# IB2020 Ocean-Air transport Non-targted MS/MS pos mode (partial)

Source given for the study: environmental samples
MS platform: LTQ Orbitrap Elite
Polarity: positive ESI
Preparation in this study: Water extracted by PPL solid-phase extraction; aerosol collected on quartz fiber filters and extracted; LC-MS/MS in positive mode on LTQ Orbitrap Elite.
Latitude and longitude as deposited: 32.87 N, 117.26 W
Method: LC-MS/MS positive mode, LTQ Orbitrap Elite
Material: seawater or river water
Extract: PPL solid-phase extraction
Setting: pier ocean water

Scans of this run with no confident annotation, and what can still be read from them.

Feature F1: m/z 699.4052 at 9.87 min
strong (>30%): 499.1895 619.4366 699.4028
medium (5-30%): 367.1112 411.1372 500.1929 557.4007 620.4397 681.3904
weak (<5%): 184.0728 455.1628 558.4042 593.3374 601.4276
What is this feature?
[M+Na]+ of C31H65O13P; a weak lead is CCCCCCCCCCCCCOCCOCCOCCOCCOCCOCCOCCOCCOCCOP(=O)(O)O or something close to it. Estimated probability 0.55.
Structure candidates for C31H65O13P [M+Na]+, most likely first: CCCCCCCCCCCCCOCCOCCOCCOCCOCCOCCOCCOCCOCCOP(=O)(O)O: 0.55; other: 0.45
Peak formulas, by exact mass: 411.1372 = C14H29NaO10P+; 455.1628 = C16H33NaO11P+; 499.1895 = C18H37NaO12P+; 557.4007 = C29H58NaO8+ loss of C2H7O5P; 619.4366 = C31H64NaO10+ loss of HPO3; 681.3904 = C31H63NaO12P+ loss of H2O; 699.4028 = precursor

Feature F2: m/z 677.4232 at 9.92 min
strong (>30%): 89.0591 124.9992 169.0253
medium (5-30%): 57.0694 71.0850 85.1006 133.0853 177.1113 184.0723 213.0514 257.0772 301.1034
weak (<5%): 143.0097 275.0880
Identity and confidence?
[M+H]+ of C31H65O13P; a weak lead is CCCCCCCCCCCCCOCCOCCOCCOCCOCCOCCOCCOCCOCCOP(=O)(O)O or something close to it. Class: Organic phosphoric acids and derivatives. Estimated probability 0.66.
Structure candidates for C31H65O13P [M+H]+, most likely first: CCCCCCCCCCCCCOCCOCCOCCOCCOCCOCCOCCOCCOCCOP(=O)(O)O: 0.66; other: 0.34
Peak formulas, by exact mass: 57.0694 = C4H9+; 71.0850 = C5H11+; 85.1006 = C6H13+; 89.0591 = C4H9O2+; 124.9992 = C2H6O4P+; 133.0853 = C6H13O3+; 143.0097 = C2H8O5P+; 169.0253 = C4H10O5P+; 177.1113 = C8H17O4+; 213.0514 = C6H14O6P+; 257.0772 = C8H18O7P+; 275.0880 = C8H20O8P+; 301.1034 = C10H22O8P+

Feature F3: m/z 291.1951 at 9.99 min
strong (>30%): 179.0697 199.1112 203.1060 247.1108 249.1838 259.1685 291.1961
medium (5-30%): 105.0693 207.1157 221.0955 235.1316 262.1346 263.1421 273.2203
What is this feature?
Likely formula C18H26O3 ([M+H]+, ion C18H27O3+).
